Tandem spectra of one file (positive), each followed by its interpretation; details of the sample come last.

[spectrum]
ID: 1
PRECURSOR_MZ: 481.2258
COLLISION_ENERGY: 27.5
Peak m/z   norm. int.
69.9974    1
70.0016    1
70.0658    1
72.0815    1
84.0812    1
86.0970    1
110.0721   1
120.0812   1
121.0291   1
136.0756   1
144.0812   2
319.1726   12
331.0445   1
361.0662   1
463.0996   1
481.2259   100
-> Mass differences fit C6H10O5 to 319.1726. Fragments with one fitting formula: 144.0812 C10H10N+, 136.0756 C8H10NO+, 86.0970 C5H12N+.

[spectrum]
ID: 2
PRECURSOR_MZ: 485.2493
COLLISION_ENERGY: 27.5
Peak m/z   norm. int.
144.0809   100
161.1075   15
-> Candidate ion formulas, none certain: C23H37N2O9+ (93% of fragment height). If C23H37N2O9+: assigned ions: 161.1075 C10H13N2+, 144.0809 C10H10N+.

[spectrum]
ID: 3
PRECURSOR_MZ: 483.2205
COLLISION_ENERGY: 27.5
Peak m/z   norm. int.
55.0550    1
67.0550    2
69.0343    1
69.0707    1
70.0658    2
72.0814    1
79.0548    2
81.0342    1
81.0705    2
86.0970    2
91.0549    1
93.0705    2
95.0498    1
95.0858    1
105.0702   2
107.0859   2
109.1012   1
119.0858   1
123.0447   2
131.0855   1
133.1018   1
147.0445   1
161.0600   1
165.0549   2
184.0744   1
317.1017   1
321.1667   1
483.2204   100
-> Fragments with one fitting formula: 133.1018 C10H13+, 131.0855 C10H11+, 123.0447 C7H7O2+, 119.0858 C9H11+, 109.1012 C8H13+, 107.0859 C8H11+, 105.0702 C8H9+, 95.0858 C7H11+, 86.0970 C5H12N+, 79.0548 C6H7+.

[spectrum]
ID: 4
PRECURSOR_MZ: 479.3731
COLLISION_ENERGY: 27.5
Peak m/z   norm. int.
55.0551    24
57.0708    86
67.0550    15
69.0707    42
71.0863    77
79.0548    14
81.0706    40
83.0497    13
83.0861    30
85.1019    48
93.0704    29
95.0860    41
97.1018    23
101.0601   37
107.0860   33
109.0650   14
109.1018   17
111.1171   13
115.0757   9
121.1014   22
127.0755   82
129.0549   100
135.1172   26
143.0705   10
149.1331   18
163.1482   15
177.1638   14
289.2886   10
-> Fragments with one fitting formula: 163.1482 C12H19+, 149.1331 C11H17+, 143.0705 C7H11O3+, 135.1172 C10H15+, 129.0549 C6H9O3+, 127.0755 C7H11O2+, 121.1014 C9H13+, 115.0757 C6H11O2+, 111.1171 C8H15+, 109.0650 C7H9O+, 107.0860 C8H11+, 101.0601 C5H9O2+, 97.1018 C7H13+, 95.0860 C7H11+, 93.0704 C7H9+, 83.0861 C6H11+, 83.0497 C5H7O+.

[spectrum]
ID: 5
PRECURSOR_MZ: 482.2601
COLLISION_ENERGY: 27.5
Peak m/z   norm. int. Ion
55.0551    15         C4H7+
69.0343    4          C4H5O+
69.0707    53         C5H9+
70.0659    12
73.0292    8          C3H5O2+
81.0341    3
81.0706    4          C6H9+
84.0815    7
85.0292    7          C4H5O2+
86.0970    5
93.0705    6          C7H9+
95.0860    4
97.0291    4
97.0653    4          C6H9O+
107.0860   6          C8H11+
109.1017   4
120.0812   4
135.1169   6          C10H15+
153.1275   100        C10H17O+
285.1700   8          C15H25O5+
-> Best ion formula, uncertain: C21H40NO11+. The call may need more than this one scan.

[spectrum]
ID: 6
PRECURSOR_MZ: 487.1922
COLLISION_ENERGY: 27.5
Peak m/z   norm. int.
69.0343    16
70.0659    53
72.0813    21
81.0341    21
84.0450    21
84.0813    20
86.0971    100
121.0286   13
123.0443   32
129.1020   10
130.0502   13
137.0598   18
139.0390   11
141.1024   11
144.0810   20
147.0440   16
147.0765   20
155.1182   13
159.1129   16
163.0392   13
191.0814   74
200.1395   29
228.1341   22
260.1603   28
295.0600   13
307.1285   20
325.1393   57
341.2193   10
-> Mass differences fit C6H10O5 to 325.1393, C6H12O6 to 307.1285. Fragments with one fitting formula: 159.1129 C7H15N2O2+, 155.1182 C8H15N2O+, 147.0765 C5H11N2O3+, 144.0810 C10H10N+, 141.1024 C7H13N2O+, 139.0390 C7H7O3+, 137.0598 C8H9O2+, 130.0502 C5H8NO3+, 129.1020 C6H13N2O+, 123.0443 C7H7O2+, 84.0813 C5H10N+, 72.0813 C4H10N+.

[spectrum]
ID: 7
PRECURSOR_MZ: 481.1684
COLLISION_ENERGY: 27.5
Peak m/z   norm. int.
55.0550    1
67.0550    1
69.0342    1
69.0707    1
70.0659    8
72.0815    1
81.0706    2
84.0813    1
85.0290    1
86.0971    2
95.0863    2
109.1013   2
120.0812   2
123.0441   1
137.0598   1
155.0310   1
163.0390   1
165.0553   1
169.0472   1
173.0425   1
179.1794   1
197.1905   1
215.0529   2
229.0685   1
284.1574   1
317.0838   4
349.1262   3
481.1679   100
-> Mass differences fit C5H8O4 to 349.1262. Fragments with one fitting formula: 137.0598 C8H9O2+, 123.0441 C7H7O2+, 120.0812 C8H10N+, 109.1013 C8H13+, 85.0290 C4H5O2+, 84.0813 C5H10N+.

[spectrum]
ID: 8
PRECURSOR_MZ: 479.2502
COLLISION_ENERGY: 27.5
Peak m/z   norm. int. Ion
55.0551    9          C4H7+
56.0504    6          C3H6N+
69.0342    4
70.0659    7          C4H8N+
72.0815    100        C4H10N+
74.0608    30         C3H8NO+
81.0704    5          C6H9+
84.0813    4
85.0291    6          C4H5O2+
86.0970    13         C5H12N+
91.0547    4
114.0553   3
120.0810   25         C8H10N+
136.0755   3
153.0179   3
166.0863   14         C9H12NO2+
173.1285   5          C8H17N2O2+
201.1236   7          C9H17N2O3+
213.1235   20         C10H17N2O3+
221.0593   3
267.1344   25         C13H19N2O4+
302.0420   7
314.1716   5          C14H24N3O5+
317.0656   47
348.1914   4
-> Best ion formula, uncertain: C23H35N4O7+.

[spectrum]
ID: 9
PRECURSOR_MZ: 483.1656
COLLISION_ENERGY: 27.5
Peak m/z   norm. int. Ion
91.0547    8          C7H7+
93.0703    7          C7H9+
95.0497    7          C6H7O+
105.0703   10         C8H9+
107.0496   9          C7H7O+
109.0288   9          C6H5O2+
119.0493   5          C8H7O+
121.0651   7          C8H9O+
123.0443   67         C7H7O2+
133.0648   8          C9H9O+
135.0440   9          C8H7O2+
139.0390   10         C7H7O3+
147.0441   23         C9H7O2+
149.0597   13         C9H9O2+
151.0390   56         C8H7O3+
161.0598   22         C10H9O2+
165.0547   18         C9H9O3+
166.0625   12         C9H10O3+•
167.0704   21         C9H11O3+
177.0547   12         C10H9O3+
181.0860   27         C10H13O3+
193.0495   12         C10H9O4+
193.0860   24         C11H13O3+
207.0650   8          C11H11O4+
215.0703   5          C13H11O3+
285.0753   8          C16H13O5+
303.0863   100        C16H15O6+
331.1176   41         C18H19O6+
-> C26H27O9+; most likely C26H26O9 as [M+H]+. No structure assigned. Class: Flavonoids.

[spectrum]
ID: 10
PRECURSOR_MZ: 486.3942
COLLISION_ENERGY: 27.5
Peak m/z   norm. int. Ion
55.0549    6          C4H7+
57.0708    18         C4H9+
67.0551    4          C5H7+
69.0706    5          C5H9+
71.0864    12         C5H11+
81.0705    9          C6H9+
83.0861    4          C6H11+
85.1017    5          C6H13+
87.0447    19         C4H7O2+
95.0861    7          C7H11+
97.1015    4          C7H13+
107.0857   6          C8H11+
109.1015   6          C8H13+
119.0858   5          C9H11+
121.0649   4          C8H9O+
135.0804   4          C9H11O+
137.0960   9          C9H13O+
149.0961   11         C10H13O+
163.1120   17         C11H15O+
165.0912   100        C10H13O2+
175.1116   6          C12H15O+
177.0914   11         C11H13O2+
180.1020   7          C10H14NO2+
191.1066   13         C12H15O2+
205.1223   10         C13H17O2+
219.1377   5          C14H19O2+
429.3729   71         C29H49O2+
430.3781   4
-> Best ion formula, uncertain: C31H52NO3+.

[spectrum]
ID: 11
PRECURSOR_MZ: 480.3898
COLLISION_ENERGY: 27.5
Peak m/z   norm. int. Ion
55.0549    4
57.0343    4          C3H5O+
57.0708    100        C4H9+
59.0500    55         C3H7O+
67.0550    4
69.0706    4          C5H9+
71.0863    99         C5H11+
73.0292    50         C3H5O2+
81.0703    5          C6H9+
83.0860    6          C6H11+
85.1018    90         C6H13+
87.0446    5          C4H7O2+
95.0857    4
99.1174    11         C7H15+
101.0964   4
117.0914   18         C6H13O2+
125.0599   4
141.1641   11         C10H21+
199.2058   16         C13H27O+
257.2481   18         C16H33O2+
-> Best ion formula, uncertain: C25H54NO7+.

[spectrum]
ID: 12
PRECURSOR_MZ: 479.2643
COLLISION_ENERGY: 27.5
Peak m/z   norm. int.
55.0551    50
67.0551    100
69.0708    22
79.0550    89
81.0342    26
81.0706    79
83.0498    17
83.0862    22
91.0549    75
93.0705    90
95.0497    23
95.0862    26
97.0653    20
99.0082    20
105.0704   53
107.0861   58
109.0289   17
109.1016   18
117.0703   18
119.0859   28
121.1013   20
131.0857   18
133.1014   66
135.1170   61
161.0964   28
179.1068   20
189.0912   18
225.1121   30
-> Fragments with one fitting formula: 135.1170 C10H15+, 133.1014 C10H13+, 131.0857 C10H11+, 121.1013 C9H13+, 119.0859 C9H11+, 117.0703 C9H9+, 109.1016 C8H13+, 109.0289 C6H5O2+, 107.0861 C8H11+, 105.0704 C8H9+, 99.0082 C4H3O3+, 97.0653 C6H9O+, 95.0497 C6H7O+.

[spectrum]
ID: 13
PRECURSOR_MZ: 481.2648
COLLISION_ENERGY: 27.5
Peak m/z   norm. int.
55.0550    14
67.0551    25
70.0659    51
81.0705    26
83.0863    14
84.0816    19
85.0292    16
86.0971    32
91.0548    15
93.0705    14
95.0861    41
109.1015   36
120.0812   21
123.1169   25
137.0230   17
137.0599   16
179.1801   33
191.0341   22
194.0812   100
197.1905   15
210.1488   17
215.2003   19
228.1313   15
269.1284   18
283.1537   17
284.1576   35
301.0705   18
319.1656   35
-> Fragments with one fitting formula: 137.0599 C8H9O2+, 123.1169 C9H15+, 120.0812 C8H10N+, 109.1015 C8H13+, 95.0861 C7H11+, 91.0548 C7H7+.

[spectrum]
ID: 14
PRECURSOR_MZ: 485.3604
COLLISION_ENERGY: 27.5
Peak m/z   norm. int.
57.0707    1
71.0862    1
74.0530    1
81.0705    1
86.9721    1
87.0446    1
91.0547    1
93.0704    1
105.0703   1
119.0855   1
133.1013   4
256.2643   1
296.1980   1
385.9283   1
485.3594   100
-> Fragments with one fitting formula: 133.1013 C10H13+, 119.0855 C9H11+, 105.0703 C8H9+, 93.0704 C7H9+, 91.0547 C7H7+, 87.0446 C4H7O2+.

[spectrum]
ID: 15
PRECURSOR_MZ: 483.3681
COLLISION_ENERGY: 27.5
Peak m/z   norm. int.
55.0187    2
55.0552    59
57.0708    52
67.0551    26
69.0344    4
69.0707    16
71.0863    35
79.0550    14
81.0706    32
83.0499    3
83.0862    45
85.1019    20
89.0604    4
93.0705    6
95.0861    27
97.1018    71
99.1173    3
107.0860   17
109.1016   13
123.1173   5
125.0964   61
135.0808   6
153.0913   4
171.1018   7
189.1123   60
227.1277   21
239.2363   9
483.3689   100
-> Fragments with one fitting formula: 171.1018 C9H15O3+, 153.0913 C9H13O2+, 135.0808 C9H11O+, 125.0964 C8H13O+, 123.1173 C9H15+, 109.1016 C8H13+, 107.0860 C8H11+, 97.1018 C7H13+, 95.0861 C7H11+. Candidate ion formulas, none certain: C28H51O6+ (46% of fragment height).

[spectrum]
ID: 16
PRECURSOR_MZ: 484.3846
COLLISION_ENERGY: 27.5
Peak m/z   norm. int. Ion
57.0708    52         C4H9+
59.0500    16         C3H7O+
71.0863    100        C5H11+
85.1018    52         C6H13+
87.0446    4          C4H7O2+
89.0603    77         C4H9O2+
103.0757   5          C5H11O2+
127.1483   8          C9H19+
133.0860   49         C6H13O3+
177.1124   26         C8H17O4+
185.1900   9          C12H25O+
229.2169   4
283.1751   23         C12H27O7+
323.2065   3
327.2006   3
467.3584   6          C24H51O8+
-> [M+NH4]+ of C24H50O8; a weak lead is CCCCCCCCCCOCCOCCOCCOCCOCCOCCOCCO or something close to it.
Chance of each structure for C24H50O8 [M+NH4]+: CCCCCCCCCCOCCOCCOCCOCCOCCOCCOCCO: 65%; not listed: 35%

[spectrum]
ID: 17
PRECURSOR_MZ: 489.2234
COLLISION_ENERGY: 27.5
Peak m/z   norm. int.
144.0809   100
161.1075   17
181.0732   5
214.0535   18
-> Fragments with one fitting formula: 161.1075 C10H13N2+, 144.0809 C10H10N+.

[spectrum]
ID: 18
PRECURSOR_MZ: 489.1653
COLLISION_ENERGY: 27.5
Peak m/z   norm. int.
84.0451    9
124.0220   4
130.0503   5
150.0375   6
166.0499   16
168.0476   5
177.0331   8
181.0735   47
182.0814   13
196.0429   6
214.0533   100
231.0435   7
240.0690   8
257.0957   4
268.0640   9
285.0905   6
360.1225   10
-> Mass differences fit C5H7NO3 to 360.1225. Candidate ion formulas, none certain: C19H29N4O9S+ (93% of fragment height).

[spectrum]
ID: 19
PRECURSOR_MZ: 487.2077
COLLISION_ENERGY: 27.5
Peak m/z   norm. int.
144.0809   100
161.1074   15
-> Candidate ion formulas, none certain: C25H31N2O8+ (81% of fragment height). If C25H31N2O8+: assigned ions: 161.1074 C10H13N2+, 144.0809 C10H10N+.

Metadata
Source given for the study: Tamarindus indica
Mass spectrometer: Q Exactive
Study: Reference metabolome of Tamarindus indica, several tissues, redundant spectra removed
